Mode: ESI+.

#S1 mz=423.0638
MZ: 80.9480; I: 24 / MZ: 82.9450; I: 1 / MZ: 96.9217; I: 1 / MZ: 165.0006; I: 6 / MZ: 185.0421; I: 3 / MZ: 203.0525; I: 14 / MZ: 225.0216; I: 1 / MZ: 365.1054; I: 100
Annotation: Likely metal adduct ion. (p = 0.55). Retention 0.3 min.

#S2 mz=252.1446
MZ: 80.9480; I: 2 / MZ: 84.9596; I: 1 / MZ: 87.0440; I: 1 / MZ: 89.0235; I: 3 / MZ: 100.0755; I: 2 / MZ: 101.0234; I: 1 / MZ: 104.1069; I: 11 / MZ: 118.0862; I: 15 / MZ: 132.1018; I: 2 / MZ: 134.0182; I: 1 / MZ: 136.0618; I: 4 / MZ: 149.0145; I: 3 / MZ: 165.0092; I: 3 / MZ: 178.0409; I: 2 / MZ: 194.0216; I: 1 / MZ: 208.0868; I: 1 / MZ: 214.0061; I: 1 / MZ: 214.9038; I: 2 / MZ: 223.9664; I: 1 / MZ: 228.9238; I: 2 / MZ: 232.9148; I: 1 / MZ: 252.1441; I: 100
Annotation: Small ions: 136.0618 C5H6N5+, 132.1018 C6H14NO2+, 118.0862 C5H12NO2+, 104.1069 C5H14NO+, 100.0755 C5H10NO+, 89.0235 C3H5O3+, 87.0440 C4H7O2+. Tentative formulas, best first: C10H22NO6+, score 0.23. Retention 0.3 min.

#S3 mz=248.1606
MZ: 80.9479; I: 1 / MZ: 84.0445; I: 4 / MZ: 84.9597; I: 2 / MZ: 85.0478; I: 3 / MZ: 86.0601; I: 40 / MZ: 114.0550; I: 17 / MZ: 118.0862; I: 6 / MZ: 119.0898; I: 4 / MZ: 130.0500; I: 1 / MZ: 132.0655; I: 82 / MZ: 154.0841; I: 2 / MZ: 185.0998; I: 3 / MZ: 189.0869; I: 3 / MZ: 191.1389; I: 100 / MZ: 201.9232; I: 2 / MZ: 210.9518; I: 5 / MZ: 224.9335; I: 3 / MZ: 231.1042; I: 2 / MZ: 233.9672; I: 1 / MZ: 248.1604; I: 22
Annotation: Ion formula probably C10H22N3O4+. This ion alone may not settle the call. (p = 0.80). Retention 0.4 min.

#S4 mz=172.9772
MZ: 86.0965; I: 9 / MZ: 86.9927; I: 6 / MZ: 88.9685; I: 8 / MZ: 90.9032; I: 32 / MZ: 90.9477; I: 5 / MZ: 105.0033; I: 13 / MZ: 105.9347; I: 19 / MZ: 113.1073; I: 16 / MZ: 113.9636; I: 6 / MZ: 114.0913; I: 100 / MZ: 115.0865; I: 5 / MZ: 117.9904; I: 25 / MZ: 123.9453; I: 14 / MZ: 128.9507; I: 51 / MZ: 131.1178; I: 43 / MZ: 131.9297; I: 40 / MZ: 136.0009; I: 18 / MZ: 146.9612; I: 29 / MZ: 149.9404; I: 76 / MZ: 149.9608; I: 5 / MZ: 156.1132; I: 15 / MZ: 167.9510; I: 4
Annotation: Likely inorganic or metal-containing ion. (p = 0.80). Retention 0.4 min.

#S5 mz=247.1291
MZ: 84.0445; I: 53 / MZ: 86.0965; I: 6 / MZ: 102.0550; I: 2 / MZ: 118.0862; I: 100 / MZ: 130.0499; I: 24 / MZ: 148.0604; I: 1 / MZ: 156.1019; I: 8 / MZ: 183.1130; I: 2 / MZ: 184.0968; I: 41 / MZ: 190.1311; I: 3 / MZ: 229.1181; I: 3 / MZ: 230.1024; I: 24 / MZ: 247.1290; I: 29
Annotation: Mass differences fit NH3 to 230.1024, C5H7NO3 to 118.0862. [M+H]+ of C10H18N2O5, probably gamma-glutamylvaline, CC(C)C(NC(=O)CCC(N)C(=O)O)C(=O)O. Likely class: Carboxylic acids and derivatives. (p = 0.72). Retention 0.4 min.
Possible structures for C10H18N2O5 [M+H]+ (probability): 0.72 gamma-glutamylvaline, CC(C)C(NC(=O)CCC(N)C(=O)O)C(=O)O; 0.08 2-amino-5-[[(1S)-1-carboxybutyl]amino]-5-oxopentanoic acid, CCCC(NC(=O)CCC(N)C(=O)O)C(=O)O; 0.20 something else

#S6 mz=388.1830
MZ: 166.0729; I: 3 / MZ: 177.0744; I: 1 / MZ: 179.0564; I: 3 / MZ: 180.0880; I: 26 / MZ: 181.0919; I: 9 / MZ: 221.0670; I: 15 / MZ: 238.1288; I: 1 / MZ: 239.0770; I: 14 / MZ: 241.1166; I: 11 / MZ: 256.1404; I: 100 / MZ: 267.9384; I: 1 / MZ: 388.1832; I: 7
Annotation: Mass differences fit C5H8O4 to 256.1404. Main product ions: 256.1404 C10H18N5O3+, 239.0770 C9H11N4O4+, 180.0880 C7H10N5O+. C15H26N5O7+; most likely C15H25N5O7 as [M+H]+. No structure assigned. (p = 0.79). Retention 0.4 min.

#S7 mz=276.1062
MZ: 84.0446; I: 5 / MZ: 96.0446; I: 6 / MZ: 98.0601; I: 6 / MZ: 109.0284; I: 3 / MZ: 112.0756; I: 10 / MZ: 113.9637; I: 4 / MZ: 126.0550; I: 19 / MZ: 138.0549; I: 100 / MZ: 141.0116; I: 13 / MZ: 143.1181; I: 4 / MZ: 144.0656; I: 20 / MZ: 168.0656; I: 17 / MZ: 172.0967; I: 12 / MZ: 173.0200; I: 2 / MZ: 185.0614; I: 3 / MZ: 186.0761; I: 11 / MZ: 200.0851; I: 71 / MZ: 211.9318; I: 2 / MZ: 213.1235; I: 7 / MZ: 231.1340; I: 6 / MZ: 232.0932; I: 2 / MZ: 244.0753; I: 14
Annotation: [M+H-H2O]+ of C11H19NO8; a weak lead is N-Acetylmuramic Acid, CC(=O)NC1C(O)OC(CO)C(O)C1OC(C)C(=O)O or something close to it. This scan alone may not settle the call. (p = 0.52). Retention 0.5 min.
Possible structures (probability): 0.54 N-Acetylmuramic Acid, CC(=O)NC1C(O)OC(CO)C(O)C1OC(C)C(=O)O as [M+H-H2O]+; 0.12 CC(O)=NC1C2OCC(O2)C(O)C1OC(C)C(=O)O as [M+H]+; 0.04 C=CC(=O)N(C(C)=O)C1C(O)OC(CO)C(O)C1O as [M+H]+; 0.30 something else

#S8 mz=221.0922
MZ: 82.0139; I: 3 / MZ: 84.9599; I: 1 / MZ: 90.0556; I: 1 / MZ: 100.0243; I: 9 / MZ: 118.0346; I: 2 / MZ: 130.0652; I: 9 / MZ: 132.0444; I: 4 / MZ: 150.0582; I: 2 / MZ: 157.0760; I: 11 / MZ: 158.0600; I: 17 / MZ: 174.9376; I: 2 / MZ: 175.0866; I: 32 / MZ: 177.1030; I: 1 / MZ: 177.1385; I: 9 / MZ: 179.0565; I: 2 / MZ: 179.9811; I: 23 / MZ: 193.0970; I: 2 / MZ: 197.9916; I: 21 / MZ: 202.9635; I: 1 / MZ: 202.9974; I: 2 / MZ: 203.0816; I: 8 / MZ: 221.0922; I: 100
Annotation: Mass differences fit H2O to 203.0816, CH2O2 to 175.0866, CH2O2 + H2O to 157.0760. Assigned ions: 203.0816 C11H11N2O2+, 175.0866 C10H11N2O+, 158.0600 C10H8NO+, 157.0760 C10H9N2+, 132.0444 C8H6NO+, 130.0652 C9H8N+. C11H13N2O3+; most likely C11H12N2O3 as [M+H]+. No structure assigned. (p = 0.86). Retention 0.5 min.
Possible structures for C11H12N2O3 [M+H]+ (probability): 0.44 Oxindolylalanine, NC(CC1C(=O)Nc2ccccc21)C(=O)O; 0.07 O=C(O)C1CC2c3ccccc3NOC2N1; 0.06 O=C(O)C1CC2c3ccccc3NC2N1O; 0.43 something else

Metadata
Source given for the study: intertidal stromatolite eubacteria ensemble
Acquired on: Q Exactive
Preparation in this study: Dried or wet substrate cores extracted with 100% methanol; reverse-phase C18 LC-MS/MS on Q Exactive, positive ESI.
Run details: method: C18 reverse phase, positive ESI, Q Exactive; setting: Inflow of pool; time: day 2; core depth: bottom; material: stromatolite substrate core; extract: methanol (100%)
Dataset: South African (Nov 2018) and San Diego (Jan 2019) stromatolites tissue/substrate only ESI+
Repository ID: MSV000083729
